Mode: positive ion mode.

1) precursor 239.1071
(62.947,20)
(155.086,30) = C12H11+ loss of C4H4O2
(165.070,27) = C13H9+ loss of C3H6O2
(168.116,23)
(179.959,20)
(195.846,23)
(196.088,25) = C14H12O+•
(209.948,24)
(211.076,109) = C14H11O2+ loss of C2H4
(220.166,21)
(224.083,37) = C15H12O2+•
(239.107,999) = precursor
Interpretation: Tentative composition C16H15O2+. (p = 0.69). RT 12.6 min.

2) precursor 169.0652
(64.978,63)
(115.054,279) = C9H7+ loss of C3H2O
(139.055,12) = C11H7+ loss of CH2O
(141.070,277) = C11H9+ loss of CO
(154.078,9)
(159.081,14)
(165.890,8)
(169.065,999) = precursor
Interpretation: Tentative composition C12H9O+. (p = 0.84). RT 10.1 min.

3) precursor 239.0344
(155.049,21) = C11H7O+ loss of C3O3
(183.044,397) = C12H7O2+ loss of C2O2
(201.054,22)
(211.039,110) = C13H7O3+ loss of CO
(239.034,999) = precursor
Interpretation: Tentative composition C14H7O4+. (p = 0.73). RT 10.1 min.
Possible structures (probability): phenanthrene-1,2,3,4-tetrone, O=c1c(=O)c(=O)c2c(ccc3ccccc32)c1=O as [M+H]+ (5%); 5-[4-(6-oxopyran-3-yl)buta-1,3-diynyl]pyran-2-one, O=c1ccc(C#CC#Cc2ccc(=O)oc2)co1 as [M+H]+ (5%); Anthragallol, O=C1c2ccccc2C(=O)c2c1cc(O)c(O)c2O as [M+H-H2O]+ (4%); none of these (86%)

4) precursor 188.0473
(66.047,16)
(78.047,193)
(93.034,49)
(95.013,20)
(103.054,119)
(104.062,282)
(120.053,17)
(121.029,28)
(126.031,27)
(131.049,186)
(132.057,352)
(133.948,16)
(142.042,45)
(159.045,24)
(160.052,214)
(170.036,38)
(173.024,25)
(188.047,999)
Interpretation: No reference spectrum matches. Candidate ion formulas, none certain: C7H11NO3P+, score 0.72; C8H11ClNO2+, score 0.12. The first would be C7H10NO3P as [M+H]+. Neutral losses: H2O to 170.036, CO to 160.052, CH2O2 to 142.042. By mass alone: 95.013 C5H3O2+, 93.034 C6H5O+. RT 8.0 min.

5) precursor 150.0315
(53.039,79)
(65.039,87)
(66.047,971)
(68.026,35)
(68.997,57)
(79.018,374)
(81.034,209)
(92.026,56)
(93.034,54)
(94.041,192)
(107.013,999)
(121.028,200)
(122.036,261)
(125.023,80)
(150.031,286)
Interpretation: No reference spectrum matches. Candidate ion formulas, none certain: C4H9NO3P+, score 0.10. Neutral losses: CO to 122.036. By mass alone: 93.034 C6H5O+, 81.034 C5H5O+, 79.018 C5H3O+, 53.039 C4H5+. RT 12.7 min.

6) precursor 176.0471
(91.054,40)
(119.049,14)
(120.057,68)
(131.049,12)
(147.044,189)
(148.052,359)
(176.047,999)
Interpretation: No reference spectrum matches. Candidate ion formulas, none certain: C6H11NO3P+, score 0.46; C7H11ClNO2+, score 0.27. Neutral losses: CO to 148.052. RT 10.1 min.

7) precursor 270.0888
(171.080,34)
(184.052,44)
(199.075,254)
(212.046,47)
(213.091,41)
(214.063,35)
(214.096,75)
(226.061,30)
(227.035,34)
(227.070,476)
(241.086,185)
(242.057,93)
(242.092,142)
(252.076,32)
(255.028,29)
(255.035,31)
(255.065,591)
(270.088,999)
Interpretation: Tentative composition C14H12N3O3+. RT 7.7 min.

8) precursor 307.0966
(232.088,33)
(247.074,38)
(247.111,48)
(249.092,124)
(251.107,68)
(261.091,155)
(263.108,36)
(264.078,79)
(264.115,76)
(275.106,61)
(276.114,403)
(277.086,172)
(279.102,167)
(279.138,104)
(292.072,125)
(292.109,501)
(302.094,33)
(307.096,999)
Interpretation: Tentative composition C19H15O4+. RT 7.8 min.

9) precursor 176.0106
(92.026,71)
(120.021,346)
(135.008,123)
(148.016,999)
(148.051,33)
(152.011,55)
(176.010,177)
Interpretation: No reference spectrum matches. Candidate ion formulas, none certain: C5H7NO4P+, score 0.47. Neutral losses: CO to 148.016. RT 11.3 min.

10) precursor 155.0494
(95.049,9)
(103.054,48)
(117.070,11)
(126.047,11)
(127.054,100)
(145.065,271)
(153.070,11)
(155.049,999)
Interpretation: Tentative composition C11H7O+. RT 10.1 min.

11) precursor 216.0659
(80.050,35) = C5H6N+
(105.034,27) = C7H5O+
(106.065,36)
(115.054,36) = C9H7+
(117.057,31)
(120.081,87)
(121.029,27) = C7H5O2+ loss of C5H5NO
(132.081,79) = C9H10N+ loss of C3O3
(133.028,44) = C8H5O2+ loss of C4H5NO
(134.060,219) = C8H8NO+ loss of C4H2O2
(142.065,32) = C10H8N+ loss of C2H2O3
(146.060,29) = C9H8NO+ loss of C3H2O2
(148.039,144) = C8H6NO2+ loss of C4H4O
(160.076,150) = C10H10NO+ loss of C2O2
(161.023,43) = C9H5O3+ loss of C3H5N
(162.055,51) = C9H8NO2+ loss of C3H2O
(188.071,590) = C11H10NO2+ loss of CO
(216.066,999) = precursor
Interpretation: Tentative composition C12H10NO3+. (p = 0.79). RT 11.5 min.
Possible structures for C12H9NO3 [M+H]+ (probability): 2-(aziridin-1-yl)-8-hydroxynaphthalene-1,4-dione, O=C1C=C(N2CC2)C(=O)c2c(O)cccc21 (6%); 2-(aziridin-1-yl)-5-hydroxynaphthalene-1,4-dione, O=C1C(N2CC2)=CC(=O)c2c(O)cccc21 (4%); CC1=Nc2c(c3ccccc3oc2=O)OC1 (in silico) (4%); none of these (86%)

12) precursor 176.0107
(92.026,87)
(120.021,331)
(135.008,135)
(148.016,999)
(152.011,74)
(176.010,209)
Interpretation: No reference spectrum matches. Candidate ion formulas, none certain: C5H7NO4P+, score 0.47; C6H7ClNO3+, score 0.08. Neutral losses: CO to 148.016. RT 10.5 min.

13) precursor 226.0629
(169.065,47)
(197.060,104) = C10H12ClNO+•
(198.068,999) = C10H13ClNO+ loss of CO
(211.075,47)
(226.063,719) = precursor
Interpretation: Tentative composition C11H13ClNO2+. (p = 0.52). RT 12.6 min.

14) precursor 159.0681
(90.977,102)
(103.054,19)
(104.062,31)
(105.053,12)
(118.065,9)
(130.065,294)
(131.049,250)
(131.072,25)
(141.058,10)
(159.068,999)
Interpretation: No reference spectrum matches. No formula scored well. By mass alone: 130.065 C9H8N+, 103.054 C8H7+. RT 14.6 min.

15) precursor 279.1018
(61.887,23)
(63.997,29)
(64.978,55)
(142.937,61)
(194.170,28)
(208.087,56) = C15H12O+•
(210.925,31)
(219.080,52) = C16H11O+ loss of C2H4O2
(223.072,36)
(236.083,99) = C16H12O2+•
(249.091,43) = C17H13O2+ loss of CH2O
(251.106,132) = C17H15O2+ loss of CO
(264.078,187) = C17H12O3+•
(264.113,84)
(279.101,999) = precursor
Interpretation: Likely formula C18H14O3 ([M+H]+, ion C18H15O3+). (p = 0.74). RT 7.8 min.
Possible structures (probability): Methylenetanshinquinone, C=C1CCCc2c1ccc1c2C(=O)C(=O)c2c(C)coc2-1 as [M+H]+ (35%); Cc1coc2c1C(=O)C(=O)c1c-2ccc2c1CCCC2(C)O as [M+H-H2O]+ (11%); Cc1coc2c1C(=O)C(=O)c1c-2ccc2c1C=CCC2C as [M+H]+ (4%); none of these (50%)

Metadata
Acquired on: Q Exactive
Run type: standard
Material: NIH natural products library pooled plates 8, 10, 18, 20, 28
Method: ddMS2 collision energy 75 eV with in-source fragmentation
Project: IIN - Benchmarking dataset - NIH Natural Products - Dilutions and in-source fragmentation experiments
